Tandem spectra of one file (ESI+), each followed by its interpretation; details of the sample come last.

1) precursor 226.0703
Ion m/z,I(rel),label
143.9188,113,
162.0550,187,C9H8NO2+ (CH2O2 + H2O lost)
163.0388,131,C9H7O3+ (CH5NO2 lost)
167.0340,108,C8H7O4+ (C2H5NO lost)
180.0654,999,C9H10NO3+ (CH2O2 lost)
184.9482,152,
207.0556,60,
208.0601,66,C10H10NO4+ (H2O lost)
209.0443,673,C10H9O5+ (NH3 lost)
226.0701,81,C10H12NO5+ precursor
Interpretation: Tentatively 3-carboxytyrosine, NC(Cc1ccc(O)c(C(=O)O)c1)C(=O)O (C10H11NO5, [M+H]+). Class: Carboxylic acids and derivatives. It comes off at 2.2 min.
Ranked candidates for C10H11NO5 [M+H]+: 3-carboxytyrosine, NC(Cc1ccc(O)c(C(=O)O)c1)C(=O)O 54%; other 46%

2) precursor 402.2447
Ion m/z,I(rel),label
116.0706,180,C5H10NO2+
158.0923,544,C6H12N3O2+
175.1189,949,C6H15N4O2+
182.1289,179,C9H16N3O+
183.1125,192,C9H15N2O2+
200.1392,248,C9H18N3O2+
210.1227,151,C10H16N3O2+
367.2085,296,C16H27N6O4+ (H2O + NH3 lost)
384.2349,315,C16H30N7O4+ (H2O lost)
402.2453,999,C16H32N7O5+ precursor
Interpretation: Tentatively glutaminylvalylarginine, CC(C)C(NC(=O)C(N)CCC(N)=O)C(=O)NC(CCCN=C(N)N)C(=O)O or a related isomer (C16H31N7O5, [M+H]+). Class: Polypeptides. It comes off at 2.3 min.
Ranked candidates for C16H31N7O5 [M+H]+: glutaminylvalylarginine, CC(C)C(NC(=O)C(N)CCC(N)=O)C(=O)NC(CCCN=C(N)N)C(=O)O 66%; other 34%

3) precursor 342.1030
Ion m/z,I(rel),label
80.0495,69,C5H6N+
82.0651,231,C5H8N+
85.0284,278,C4H5O2+
87.0263,284,C4H7S+
97.0284,69,C5H5O2+
114.0373,203,C5H8NS+
127.0392,67,C6H7O3+
132.0477,999,C5H10NOS+
162.0406,100,C6H12NS2+
180.0511,110,C6H14NOS2+
Interpretation: Tentatively 4-(methylthio)butyldesulfoglucosinolate, CSCCCCC(=NO)SC1OC(CO)C(O)C(O)C1O (C12H23NO6S2, [M+H]+). Class: Organooxygen compounds. It comes off at 2.5 min.
Ranked candidates for C12H23NO6S2 [M+H]+: 4-(methylthio)butyldesulfoglucosinolate, CSCCCCC(=NO)SC1OC(CO)C(O)C(O)C1O 67%; other 33%

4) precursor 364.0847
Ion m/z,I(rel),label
70.0651,55,C4H8N+
72.0810,55,C4H10N+
86.0966,116,C5H12N+
103.0575,110,C5H11S+
185.0421,999,
186.1236,64,
202.0330,363,C6H13NNaOS2+
219.0299,543,C6H12NaO5S+
242.9832,104,
364.0860,718,C12H23NNaO6S2+ precursor
Interpretation: Tentatively 4-(methylthio)butyldesulfoglucosinolate, CSCCCCC(=NO)SC1OC(CO)C(O)C(O)C1O (C12H23NO6S2, [M+Na]+). Class: Organooxygen compounds. It comes off at 2.6 min.
Ranked candidates for C12H23NO6S2 [M+Na]+: 4-(methylthio)butyldesulfoglucosinolate, CSCCCCC(=NO)SC1OC(CO)C(O)C(O)C1O 50%; other 50%

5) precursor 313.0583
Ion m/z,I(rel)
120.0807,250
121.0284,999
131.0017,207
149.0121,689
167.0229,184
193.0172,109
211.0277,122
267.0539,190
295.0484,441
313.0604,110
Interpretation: Losses from the precursor: H2O to 295.0484, CH2O2 to 267.0539. Fragments with one fitting formula: 120.0807 C8H10N+. Commonly read as 120.0807 (phenylalanine immonium), though other structures fit. It comes off at 2.7 min.

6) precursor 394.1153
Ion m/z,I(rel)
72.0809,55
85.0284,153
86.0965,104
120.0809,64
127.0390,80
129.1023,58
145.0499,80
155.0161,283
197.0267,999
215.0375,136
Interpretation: Candidate ion formulas, none certain: C15H24NO9S+ (86% of fragment height). Assuming C15H24NO9S+: peaks explained: 215.0375 C9H11O4S+, 197.0267 C9H9O3S+, 155.0161 C7H7O2S+, 145.0499 C6H9O4+, 127.0390 C6H7O3+, 120.0809 C8H10N+, 86.0965 C5H12N+, 85.0284 C4H5O2+, 72.0809 C4H10N+. It comes off at 2.7 min.

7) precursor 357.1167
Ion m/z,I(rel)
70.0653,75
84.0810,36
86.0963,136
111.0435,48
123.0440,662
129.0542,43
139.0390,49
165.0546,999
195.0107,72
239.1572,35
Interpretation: Fragments with one fitting formula: 123.0440 C7H7O2+, 86.0963 C5H12N+, 70.0653 C4H8N+. It comes off at 2.8 min.

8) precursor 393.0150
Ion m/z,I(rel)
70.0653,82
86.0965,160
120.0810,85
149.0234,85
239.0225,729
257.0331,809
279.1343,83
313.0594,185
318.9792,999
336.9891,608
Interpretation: Losses from the precursor: SO3 to 313.0594. Fragments with one fitting formula: 120.0810 C8H10N+, 86.0965 C5H12N+, 70.0653 C4H8N+. Commonly read as 86.0965 (leucine or isoleucine immonium), though other structures fit. It comes off at 2.8 min.

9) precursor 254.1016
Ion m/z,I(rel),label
69.0337,74,C4H5O+
81.0700,29,
119.0492,25,
133.0346,13,
136.0757,999,C8H10NO+ tyrosine immonium
151.0754,38,
165.0545,105,C9H9O3+ (piece *C(Cc1ccc(O)cc1)C(=O)O)
182.0819,55,C9H12NO3+ (piece *NC(Cc1ccc(O)cc1)C(=O)O)
208.0967,351,C11H14NO3+ (CH2O2 lost)
213.0018,84,
Interpretation: [M+H]+ of C12H15NO5, probably N-Lactoyl-tyrosine (N-Lac-Tyr), CC(O)C(=O)NC(Cc1ccc(O)cc1)C(=O)O. Class: Carboxylic acids and derivatives. It comes off at 2.9 min.
Ranked candidates for C12H15NO5 [M+H]+: N-Lactoyl-tyrosine (N-Lac-Tyr), CC(O)C(=O)NC(Cc1ccc(O)cc1)C(=O)O 88%; other 12%

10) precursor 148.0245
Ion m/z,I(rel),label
61.0109,690,C2H5S+ (C3H5NS lost)
68.0496,999,C4H6N+ (CH4S2 lost)
80.9827,255,CH5S2+ (C4H5N lost)
84.0149,71,
93.0202,49,
97.0075,55,
120.0236,28,
123.9644,125,
130.0077,37,
148.0246,92,C5H10NS2+ precursor
Interpretation: Ion C5H10NS2+, likely [M+H]+ of C5H9NS2; structure open. It comes off at 3.1 min.
Ranked candidates for C5H9NS2 [M+H]+: CSSC(C)CC#N (in silico) 5%; CSSCCCC#N (in silico) 5%; CSSC(C)(C)C#N (in silico) 3%; other 87%

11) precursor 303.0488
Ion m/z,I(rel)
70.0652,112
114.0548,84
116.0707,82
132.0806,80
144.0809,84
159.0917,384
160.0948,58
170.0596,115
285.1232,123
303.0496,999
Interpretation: Fragments with one fitting formula: 116.0707 C5H10NO2+, 114.0548 C5H8NO2+, 70.0652 C4H8N+. Commonly read as 70.0652 (proline immonium), though other structures fit. It comes off at 3.1 min.

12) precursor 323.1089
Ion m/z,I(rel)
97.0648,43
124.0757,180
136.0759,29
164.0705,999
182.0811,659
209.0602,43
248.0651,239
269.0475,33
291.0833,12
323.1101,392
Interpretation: Tentative composition C14H20NaO7+. Another ion of the same compound would help confirm this. Some main peaks are unassigned, so the spectrum may be mixed. It comes off at 3.4 min.

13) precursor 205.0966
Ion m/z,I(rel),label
121.9579,49,
123.9548,34,
145.0077,104,
151.0182,29,
160.0757,999,C10H10NO+ (CH3NO lost)
163.0178,284,
164.0217,44,
175.0757,33,
181.0286,141,
188.0703,29,
Interpretation: Ion C11H13N2O2+, likely [M+H]+ of C11H12N2O2; structure open. It comes off at 3.7 min.

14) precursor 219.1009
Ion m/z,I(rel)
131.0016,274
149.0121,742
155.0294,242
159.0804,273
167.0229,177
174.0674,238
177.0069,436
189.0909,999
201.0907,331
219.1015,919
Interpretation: Ion formula C13H15O3+; adduct and structure open. It comes off at 3.7 min.

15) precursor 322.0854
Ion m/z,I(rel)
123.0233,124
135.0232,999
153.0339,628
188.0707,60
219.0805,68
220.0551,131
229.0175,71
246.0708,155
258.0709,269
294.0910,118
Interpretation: Losses from the precursor: CO to 294.0910, CH2O2 + H2O to 258.0709. It comes off at 3.8 min.

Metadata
Sample origin: Nasua nasua
Mass spectrometer: Q Exactive
Study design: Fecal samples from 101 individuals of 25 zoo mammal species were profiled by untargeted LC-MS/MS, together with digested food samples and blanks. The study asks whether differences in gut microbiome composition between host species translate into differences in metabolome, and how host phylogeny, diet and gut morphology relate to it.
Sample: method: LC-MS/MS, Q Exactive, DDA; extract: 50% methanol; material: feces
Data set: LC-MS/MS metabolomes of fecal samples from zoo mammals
